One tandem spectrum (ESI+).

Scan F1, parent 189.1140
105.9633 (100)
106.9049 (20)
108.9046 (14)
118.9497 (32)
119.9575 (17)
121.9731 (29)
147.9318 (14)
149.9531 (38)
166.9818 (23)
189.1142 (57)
Ion formula probably C10H13N4+. The call may need more than this one scan. Much of the strong signal is not assigned to this ion. Elutes at 508 s.

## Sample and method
Species: Homo sapiens
MS platform: Q Exactive
Treatment: vegan diet
Method: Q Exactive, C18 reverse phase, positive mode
Material form: lyophilized
Extract: methanol-water (1:1)
Material: feces
Data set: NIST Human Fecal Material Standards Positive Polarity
